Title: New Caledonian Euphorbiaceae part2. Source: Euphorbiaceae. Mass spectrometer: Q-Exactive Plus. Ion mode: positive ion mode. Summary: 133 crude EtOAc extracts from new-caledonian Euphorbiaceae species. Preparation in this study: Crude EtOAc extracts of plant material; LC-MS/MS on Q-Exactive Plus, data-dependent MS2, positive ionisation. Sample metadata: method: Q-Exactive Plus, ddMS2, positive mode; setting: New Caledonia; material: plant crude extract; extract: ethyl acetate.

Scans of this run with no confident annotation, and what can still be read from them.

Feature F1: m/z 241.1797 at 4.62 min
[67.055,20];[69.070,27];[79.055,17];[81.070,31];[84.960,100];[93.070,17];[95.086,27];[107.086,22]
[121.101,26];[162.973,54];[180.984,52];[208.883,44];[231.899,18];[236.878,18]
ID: Fragments with one fitting formula: 107.086 C8H11+, 95.086 C7H11+, 93.070 C7H9+, 81.070 C6H9+, 79.055 C6H7+, 69.070 C5H9+, 67.055 C5H7+. No formula scored well. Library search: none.

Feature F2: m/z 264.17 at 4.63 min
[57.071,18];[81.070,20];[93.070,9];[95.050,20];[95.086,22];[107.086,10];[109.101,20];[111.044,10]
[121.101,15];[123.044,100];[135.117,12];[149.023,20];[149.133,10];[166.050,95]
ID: Fragments with one fitting formula: 149.133 C11H17+, 123.044 C7H7O2+, 111.044 C6H7O2+, 109.101 C8H13+, 107.086 C8H11+, 95.086 C7H11+, 95.050 C6H7O+, 93.070 C7H9+, 81.070 C6H9+. No formula scored well. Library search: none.

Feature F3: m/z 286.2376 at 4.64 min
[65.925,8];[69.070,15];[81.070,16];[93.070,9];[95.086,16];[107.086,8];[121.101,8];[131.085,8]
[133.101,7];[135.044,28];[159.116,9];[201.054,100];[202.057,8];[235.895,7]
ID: Fragments with one fitting formula: 95.086 C7H11+, 81.070 C6H9+, 69.070 C5H9+. No formula scored well. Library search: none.

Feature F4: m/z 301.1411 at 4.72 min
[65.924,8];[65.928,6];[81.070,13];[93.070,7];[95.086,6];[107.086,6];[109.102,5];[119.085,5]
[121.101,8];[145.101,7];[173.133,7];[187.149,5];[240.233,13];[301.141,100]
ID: Fragments with one fitting formula: 173.133 C13H17+, 119.085 C9H11+, 109.102 C8H13+, 107.086 C8H11+, 95.086 C7H11+, 93.070 C7H9+, 81.070 C6H9+. No formula scored well. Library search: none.

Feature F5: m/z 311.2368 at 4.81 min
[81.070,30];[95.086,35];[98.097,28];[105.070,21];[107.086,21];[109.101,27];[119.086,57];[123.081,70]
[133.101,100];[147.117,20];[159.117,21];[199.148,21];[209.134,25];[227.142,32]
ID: Fragments with one fitting formula: 159.117 C12H15+, 123.081 C8H11O+, 119.086 C9H11+, 109.101 C8H13+, 107.086 C8H11+, 105.070 C8H9+, 98.097 C6H12N+, 95.086 C7H11+, 81.070 C6H9+. No formula scored well. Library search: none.

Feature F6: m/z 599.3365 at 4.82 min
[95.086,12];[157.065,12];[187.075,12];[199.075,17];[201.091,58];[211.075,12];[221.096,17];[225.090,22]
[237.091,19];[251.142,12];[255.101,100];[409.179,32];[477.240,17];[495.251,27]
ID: Fragments with one fitting formula: 157.065 C11H9O+, 95.086 C7H11+. No formula scored well. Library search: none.

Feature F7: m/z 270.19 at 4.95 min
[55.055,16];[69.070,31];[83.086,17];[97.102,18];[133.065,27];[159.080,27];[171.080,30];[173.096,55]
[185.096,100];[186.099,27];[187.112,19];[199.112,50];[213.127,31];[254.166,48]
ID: Fragments with one fitting formula: 97.102 C7H13+, 83.086 C6H11+, 69.070 C5H9+. No formula scored well. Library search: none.

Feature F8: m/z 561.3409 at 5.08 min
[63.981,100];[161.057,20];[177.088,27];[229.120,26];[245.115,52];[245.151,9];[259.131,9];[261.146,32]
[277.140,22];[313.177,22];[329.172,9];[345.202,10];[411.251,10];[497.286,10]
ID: No formula scored well. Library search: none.

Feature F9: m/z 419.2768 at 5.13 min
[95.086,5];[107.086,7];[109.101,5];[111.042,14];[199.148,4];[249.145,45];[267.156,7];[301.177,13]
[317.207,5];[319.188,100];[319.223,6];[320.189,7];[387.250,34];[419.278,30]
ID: Fragments with one fitting formula: 109.101 C8H13+, 107.086 C8H11+, 95.086 C7H11+. No formula scored well. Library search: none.

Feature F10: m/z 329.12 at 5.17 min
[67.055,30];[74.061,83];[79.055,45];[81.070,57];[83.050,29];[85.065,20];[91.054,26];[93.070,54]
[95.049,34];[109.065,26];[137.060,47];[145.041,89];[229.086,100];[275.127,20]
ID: Fragments with one fitting formula: 109.065 C7H9O+, 95.049 C6H7O+, 93.070 C7H9+, 91.054 C7H7+, 85.065 C5H9O+, 83.050 C5H7O+, 81.070 C6H9+, 79.055 C6H7+, 74.061 C3H8NO+, 67.055 C5H7+. Often a marker: 91.054 (benzyl or tropylium); isomers are possible. No formula scored well. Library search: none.

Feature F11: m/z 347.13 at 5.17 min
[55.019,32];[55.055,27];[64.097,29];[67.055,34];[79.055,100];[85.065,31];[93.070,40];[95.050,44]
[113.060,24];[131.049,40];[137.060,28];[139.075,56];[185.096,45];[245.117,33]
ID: Fragments with one fitting formula: 113.060 C6H9O2+, 95.050 C6H7O+, 93.070 C7H9+, 85.065 C5H9O+, 79.055 C6H7+, 67.055 C5H7+. No formula scored well. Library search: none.

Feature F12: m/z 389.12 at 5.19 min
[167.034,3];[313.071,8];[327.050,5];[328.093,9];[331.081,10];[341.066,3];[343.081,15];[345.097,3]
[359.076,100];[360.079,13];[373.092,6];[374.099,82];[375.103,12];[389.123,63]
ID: Likely metal adduct ion.

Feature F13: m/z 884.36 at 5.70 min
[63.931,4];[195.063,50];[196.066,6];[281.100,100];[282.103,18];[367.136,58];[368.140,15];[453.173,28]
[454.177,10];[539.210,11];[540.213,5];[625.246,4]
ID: C40H60NaO20+; most likely C40H60O20 as [M+Na]+. No structure assigned. Class: Carboxylic acids and derivatives. What was isolated is the M+1 isotope of that ion.

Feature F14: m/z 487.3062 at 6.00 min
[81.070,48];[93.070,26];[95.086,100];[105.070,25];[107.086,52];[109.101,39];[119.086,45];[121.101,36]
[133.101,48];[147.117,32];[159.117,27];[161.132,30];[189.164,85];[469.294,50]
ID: Fragments with one fitting formula: 161.132 C12H17+, 159.117 C12H15+, 119.086 C9H11+, 109.101 C8H13+, 107.086 C8H11+, 105.070 C8H9+, 95.086 C7H11+, 93.070 C7H9+, 81.070 C6H9+. No formula scored well. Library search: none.

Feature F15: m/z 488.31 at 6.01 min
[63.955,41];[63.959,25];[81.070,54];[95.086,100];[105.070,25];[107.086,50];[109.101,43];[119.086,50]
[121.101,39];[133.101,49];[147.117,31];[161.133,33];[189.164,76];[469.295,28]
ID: Best ion formula, uncertain: C29H43O6+. What was isolated is the M+1 isotope of that ion.
